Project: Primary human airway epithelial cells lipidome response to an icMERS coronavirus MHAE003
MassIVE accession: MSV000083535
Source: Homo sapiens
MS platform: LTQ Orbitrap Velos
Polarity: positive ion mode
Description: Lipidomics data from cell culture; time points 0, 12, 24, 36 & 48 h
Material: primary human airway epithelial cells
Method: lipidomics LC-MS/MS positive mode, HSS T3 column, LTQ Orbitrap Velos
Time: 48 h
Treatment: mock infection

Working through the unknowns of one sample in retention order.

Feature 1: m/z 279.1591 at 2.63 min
93.0695 (14, C7H9+), 93.1093 (11), 95.0860 (31, C7H11+), 100.9421 (11), 109.1013 (17, C8H13+), 119.0861 (17, C9H11+), 121.1003 (24, C9H13+), 123.0808 (19, C8H11O+), 123.1173 (17, C9H15+), 135.1162 (15, C10H15+), 137.0956 (26, C9H13O+), 146.0813 (33), 149.0232 (100, C8H5O3+), 149.1327 (17, C11H17+), 151.9623 (11), 198.8951 (23), 200.0003 (11), 237.1884 (12), 243.0674 (14), 261.1475 (22, C16H21O3+ loss of H2O), 261.2214 (27)
Which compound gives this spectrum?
Ion C16H23O4+, likely [M+H]+ of C16H22O4; structure open. Class: Benzene and substituted derivatives. Confidence 0.87.

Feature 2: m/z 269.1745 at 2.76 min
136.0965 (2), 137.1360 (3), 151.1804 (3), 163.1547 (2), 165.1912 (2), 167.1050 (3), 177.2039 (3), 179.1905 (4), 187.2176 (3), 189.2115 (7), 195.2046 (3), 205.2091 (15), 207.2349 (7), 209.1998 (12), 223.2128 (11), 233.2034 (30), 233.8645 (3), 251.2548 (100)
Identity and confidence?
The ion is C15H25O4+. A better scan would help confirm this. Some main peaks are unassigned, so the spectrum may be mixed.

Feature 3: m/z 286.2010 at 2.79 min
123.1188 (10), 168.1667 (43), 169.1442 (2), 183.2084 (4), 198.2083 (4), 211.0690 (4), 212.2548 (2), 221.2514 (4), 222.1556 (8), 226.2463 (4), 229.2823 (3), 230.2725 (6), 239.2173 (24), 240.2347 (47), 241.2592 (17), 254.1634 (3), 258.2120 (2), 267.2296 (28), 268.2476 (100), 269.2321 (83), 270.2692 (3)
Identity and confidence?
Tentative composition C15H28NO4+. A better scan would help confirm this. Some main peaks are unassigned, so the spectrum may be mixed.

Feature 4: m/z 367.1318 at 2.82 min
90.0550 (10, C3H8NO2+), 91.0542 (3), 114.0372 (6, C5H8NS+), 116.0706 (7, C5H10NO2+), 160.0424 (100, C6H10NO2S+ (piece *C1NC(C(=O)O)C(C)(C)S1)), 176.0704 (7, C10H10NO2+), 200.0371 (5, C8H10NO3S+), 203.0811 (4, C11H11N2O2+), 208.0965 (7, C11H14NO3+ (piece *C(NC(=O)Cc1ccccc1)C(=O)OC)), 217.0638 (43), 218.0478 (2), 220.0423 (17, C11H10NO2S+), 232.0632 (5, C9H14NO4S+ (piece *C(C(=O)OC)C1NC(C(=O)O)C(C)(C)S1)), 234.0580 (8, C12H12NO2S+), 317.0951 (5, C16H17N2O3S+ loss of CH6O2), 335.1057 (28, C16H19N2O4S+ loss of CH4O), 367.1316 (3, C17H23N2O5S+ precursor)
Annotation?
Likely COC(=O)C(NC(=O)Cc1ccccc1)C1NC(C(=O)O)C(C)(C)S1 (C17H22N2O5S, [M+H]+). Class: Carboxylic acids and derivatives. Confidence 0.72.
Possible structures for C17H22N2O5S [M+H]+ (probability): COC(=O)C(NC(=O)Cc1ccccc1)C1NC(C(=O)O)C(C)(C)S1: 0.72 | none of these: 0.28

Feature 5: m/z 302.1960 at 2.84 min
102.0914 (37, C5H12NO+), 123.1169 (11, C9H15+), 128.1070 (1), 132.1019 (1), 146.1177 (1), 162.0761 (2, C6H12NO4+), 184.1694 (1), 202.1071 (7, C9H16NO4+), 256.1158 (1), 302.1963 (100, C15H28NO5+ precursor)
What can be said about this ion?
Tentatively CC1(C)CC(OC(=O)CCC(=O)O)CC(C)(C)N1CCO or a related isomer (C15H27NO5, [M+H]+). Confidence 0.50.
Possible structures for C15H27NO5 [M+H]+ (probability): CC1(C)CC(O)CC(C)(C)N1CCOC(=O)CCC(=O)O: 0.30 | CC1(C)CC(OC(=O)CCC(=O)O)CC(C)(C)N1CCO: 0.30 | none of these: 0.40

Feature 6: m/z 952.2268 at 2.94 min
106.9147 (2), 133.0858 (2), 144.1546 (2), 149.0231 (45, C8H5O3+), 193.0491 (100, C10H9O4+), 215.1271 (6, C11H19O4+), 341.0658 (7, C18H13O7+), 359.0756 (7, C18H15O8+), 385.0910 (58, C20H17O8+), 393.2188 (2), 533.1038 (6), 534.8835 (2), 577.1329 (30, C30H25O12+), 725.1523 (3), 769.1738 (8), 822.6433 (2)
Annotation?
Ion C48H42NO20+, likely [M+NH4]+ of C48H38O20; structure open. Confidence 0.76.
Possible structures for C48H38O20 [M+NH4]+ (probability): O=C(O)c1ccc(C(=O)OCCOC(=O)c2ccc(C(=O)OCCOC(=O)c3ccc(C(=O)OCCOC(=O)c4ccc(C(=O)OCCOC(=O)c5ccc(C(=O)O)cc5)cc4)cc3)cc2)cc1 (in silico): 0.14 | O=C(O)c1ccccc1C(=O)OCCOC(=O)c1ccccc1C(=O)OCCOC(=O)c1ccccc1C(=O)OCCOC(=O)c1ccccc1C(=O)OCCOC(=O)c1ccccc1C(=O)O (in silico): 0.05 | none of these: 0.81

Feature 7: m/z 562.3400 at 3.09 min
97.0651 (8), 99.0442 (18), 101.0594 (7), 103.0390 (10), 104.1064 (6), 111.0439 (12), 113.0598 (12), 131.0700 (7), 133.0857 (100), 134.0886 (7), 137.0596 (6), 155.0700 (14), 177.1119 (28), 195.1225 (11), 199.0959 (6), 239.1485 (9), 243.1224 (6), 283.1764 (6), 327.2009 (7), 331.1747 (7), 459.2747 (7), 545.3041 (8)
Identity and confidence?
Ranked ion formulas (unconfirmed): C28H52NO8S+ 0.24. Fragments with one fitting formula: 104.1064 C5H14NO+, 103.0390 C4H7O3+.

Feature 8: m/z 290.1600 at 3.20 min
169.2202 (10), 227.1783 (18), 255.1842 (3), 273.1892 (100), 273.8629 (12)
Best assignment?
The ion is C13H24NO6+. A better scan would help confirm this. Some main peaks are unassigned, so the spectrum may be mixed.

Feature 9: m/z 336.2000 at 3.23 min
95.0855 (17, C7H11+), 97.0648 (30, C6H9O+), 99.0443 (32, C5H7O2+), 101.0596 (43, C5H9O2+), 109.0650 (16, C7H9O+), 111.0434 (14, C6H7O2+), 115.0760 (18, C6H11O2+), 122.8638 (15), 123.0809 (21, C8H11O+), 125.0593 (19, C7H9O2+), 131.0698 (30, C6H11O3+), 169.0855 (40, C9H13O3+), 169.1765 (15), 218.9678 (14), 222.1482 (26, C13H20NO2+), 245.9347 (14), 248.2086 (15), 252.1330 (19), 256.3201 (14), 304.1436 (100), 318.1672 (16), 318.2043 (32)
Best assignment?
Tentative composition C15H30NO7+. This spectrum alone may not be enough to confirm it. Confidence 0.74.

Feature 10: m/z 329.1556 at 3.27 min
95.0469 (5, C4H8NaO+), 123.0415 (50, C5H8NaO2+), 125.0208 (10, C4H6NaO3+), 137.0571 (42, C6H10NaO2+), 138.0654 (9), 164.9202 (10), 165.0518 (9, C7H10NaO3+), 177.0902 (3), 181.0834 (30, C8H14NaO3+), 183.0624 (77, C7H12NaO4+), 195.0986 (12, C9H16NaO3+), 197.0780 (96, C8H14NaO4+), 225.0729 (4), 237.1080 (4), 239.0891 (6, C10H16NaO5+ loss of C4H10O2), 247.0900 (4), 255.1199 (100, C11H20NaO5+ loss of C3H6O2), 299.1117 (3), 329.1565 (90, C14H26NaO7+ precursor)
Annotation?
Ion C14H26NaO7+, likely [M+Na]+ of C14H26O7; structure open. Confidence 0.81.

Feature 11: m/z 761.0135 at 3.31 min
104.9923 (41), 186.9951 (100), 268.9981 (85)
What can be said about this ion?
Likely salt cluster ion: C18H27O18Na10+. Confidence 0.85.

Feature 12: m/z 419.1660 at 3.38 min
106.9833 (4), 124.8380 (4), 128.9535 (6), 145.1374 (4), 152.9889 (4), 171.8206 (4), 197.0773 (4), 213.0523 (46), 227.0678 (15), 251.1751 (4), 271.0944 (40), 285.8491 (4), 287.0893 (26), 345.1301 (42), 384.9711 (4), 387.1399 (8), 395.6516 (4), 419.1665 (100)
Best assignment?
Ranked ion formulas (unconfirmed): C18H31N2O5S2+ 0.08. Neutral losses: CH4O to 387.1399.

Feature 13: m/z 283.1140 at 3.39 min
133.0858 (51, C6H13O3+), 137.0952 (3, C9H13O+), 140.1442 (4), 150.0776 (13), 151.0811 (9), 152.9601 (3), 169.0454 (3), 177.1124 (7, C8H17O4+), 195.0990 (4, C9H16NaO3+ loss of C3H4O3), 209.0778 (62, C9H14NaO4+ loss of C3H6O2), 225.0726 (4, C9H14NaO5+ loss of C3H6O), 227.2748 (3), 265.1028 (7, C12H18NaO5+ loss of H2O), 283.1140 (100, C12H20NaO6+ precursor)
Identity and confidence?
Ion C12H20NaO6+, likely [M+Na]+ of C12H20O6; structure open. Confidence 0.79.
Possible structures for C12H20O6 [M+Na]+ (probability): 1,2,3-tripropanoylglycerol, CCC(=O)OCC(COC(=O)CC)OC(=O)CC: 0.04 | CC1(C)OCC(C2OC3OC(C)(C)OC3C2O)O1: 0.04 | CC1(C)OCC(C2OC(O)C3OC(C)(C)OC32)O1: 0.03 | none of these: 0.89

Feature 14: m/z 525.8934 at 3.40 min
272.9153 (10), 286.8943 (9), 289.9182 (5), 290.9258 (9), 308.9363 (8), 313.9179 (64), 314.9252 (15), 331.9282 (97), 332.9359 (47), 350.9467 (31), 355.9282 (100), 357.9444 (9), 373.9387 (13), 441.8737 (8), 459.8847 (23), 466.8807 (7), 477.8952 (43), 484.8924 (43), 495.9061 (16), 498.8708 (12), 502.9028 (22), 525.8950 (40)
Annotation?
Reads as inorganic or metal-containing ion. Confidence 0.80.

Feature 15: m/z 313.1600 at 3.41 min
93.0794 (1), 95.0079 (1), 108.0154 (1), 123.0415 (4, C5H8NaO2+), 137.0569 (1), 138.0652 (5), 140.1429 (4), 170.1225 (1), 170.8398 (1), 181.0832 (43, C8H14NaO3+), 183.0625 (16, C7H12NaO4+), 194.9217 (1), 195.0987 (9, C9H16NaO3+), 204.1283 (1), 225.0510 (3), 255.1195 (4, C11H20NaO5+ loss of C3H6O), 271.9075 (4), 283.1171 (2, C12H20NaO6+ loss of C2H6), 289.9173 (10), 301.9271 (1), 313.1615 (100, C14H26NaO6+ precursor)
Annotation?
Ion C14H26NaO6+, likely [M+Na]+ of C14H26O6; structure open. Confidence 0.85.

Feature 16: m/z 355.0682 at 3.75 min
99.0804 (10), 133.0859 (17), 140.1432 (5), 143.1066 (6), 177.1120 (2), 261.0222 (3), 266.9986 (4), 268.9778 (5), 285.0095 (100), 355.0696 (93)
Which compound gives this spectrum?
Reads as siloxane background ion. Confidence 0.95.

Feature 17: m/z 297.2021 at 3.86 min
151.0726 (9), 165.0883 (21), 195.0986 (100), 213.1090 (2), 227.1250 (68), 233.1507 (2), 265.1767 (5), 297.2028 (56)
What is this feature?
Unknown.

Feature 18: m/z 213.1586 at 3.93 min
95.0854 (1), 96.0808 (10, C6H10N+), 96.9401 (1), 98.0965 (34, C6H12N+), 107.0855 (1), 112.1121 (11, C7H14N+), 113.1029 (1), 114.0915 (5, C6H12NO+ loss of C5H9NO), 123.1167 (5, C9H15+ loss of C2H6N2O2), 123.9244 (1), 138.1276 (42, C9H16N+ loss of C2H5NO2), 140.1071 (7, C8H14NO+ loss of C3H7NO), 140.1428 (1), 149.9731 (1), 151.0723 (1), 153.0910 (3, C9H13O2+ loss of C2H8N2), 153.1385 (36, C9H17N2+ loss of C2H4O2), 156.1020 (3, C8H14NO2+ loss of C3H7N), 177.0898 (3), 195.1013 (3), 196.1694 (5), 213.1591 (100, C11H21N2O2+ precursor)
Best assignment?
Tentative composition C11H21N2O2+. Confidence 0.73.

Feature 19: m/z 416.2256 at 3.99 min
115.0389 (2), 123.1168 (32, C9H15+), 145.0494 (3), 159.0652 (3), 162.0759 (6, C6H12NO4+), 176.0914 (5, C7H14NO4+), 202.1069 (100, C9H16NO4+), 216.1226 (68, C10H18NO4+), 228.1225 (4, C11H18NO4+), 242.1386 (3), 284.1849 (2), 416.2274 (79, C20H34NO8+ precursor)
What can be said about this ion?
Tentative composition C20H34NO8+. Confidence 0.51.

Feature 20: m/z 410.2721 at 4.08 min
95.0857 (22, C7H11+), 97.0648 (100, C6H9O+), 99.0439 (39, C5H7O2+), 101.0597 (58, C5H9O2+), 109.1010 (7, C8H13+), 111.0806 (21, C7H11O+), 113.0597 (36, C6H9O2+), 115.0754 (30, C6H11O2+), 121.1005 (11, C9H13+), 123.0804 (73, C8H11O+), 125.0598 (19, C7H9O2+), 131.0701 (75, C6H11O3+), 137.0962 (16, C9H13O+), 141.0909 (37, C8H13O2+), 157.0864 (17, C8H13O3+), 159.1156 (8, C12H15+), 165.0875 (8), 177.1263 (10, C12H17O+), 195.1000 (12, C11H15O3+), 215.1278 (16, C11H19O4+), 255.1581 (7), 410.2713 (22, C19H40NO8+ precursor)
Identity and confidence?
Ion C19H40NO8+, likely [M+NH4]+ of C19H36O8; structure open. Confidence 0.90.

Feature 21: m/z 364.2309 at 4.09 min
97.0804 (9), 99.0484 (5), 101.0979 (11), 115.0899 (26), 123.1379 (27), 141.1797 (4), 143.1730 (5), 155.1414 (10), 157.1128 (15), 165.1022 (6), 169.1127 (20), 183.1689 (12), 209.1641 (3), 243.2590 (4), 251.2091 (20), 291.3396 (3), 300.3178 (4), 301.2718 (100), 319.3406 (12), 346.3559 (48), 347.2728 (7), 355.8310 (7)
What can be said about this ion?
Tentative composition C17H34NO7+. A better scan would help confirm this. Some main peaks are unassigned, so the spectrum may be mixed.

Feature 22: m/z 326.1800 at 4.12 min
133.0495 (18, C5H9O4+), 133.0858 (100, C6H13O3+), 177.0755 (6, C7H13O5+), 177.1118 (13, C8H17O4+), 221.1016 (41, C9H17O6+), 221.1382 (11, C10H21O5+), 309.1541 (34, C13H25O8+ loss of NH3), 326.1806 (65, C13H28NO8+ precursor)
What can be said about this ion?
Tentatively 1,3,6,9,12,15,18-heptaoxacycloicosan-2-one, O=C1OCCOCCOCCOCCOCCOCCO1 (C13H24O8, [M+NH4]+). Confidence 0.70.
Possible structures for C13H24O8 [M+NH4]+ (probability): 1,3,6,9,12,15,18-heptaoxacycloicosan-2-one, O=C1OCCOCCOCCOCCOCCOCCO1: 0.70 | 1,4,7,10,13,16-hexaoxacyclooctadecane-2-carboxylic acid, O=C(O)C1COCCOCCOCCOCCOCCO1: 0.05 | none of these: 0.25
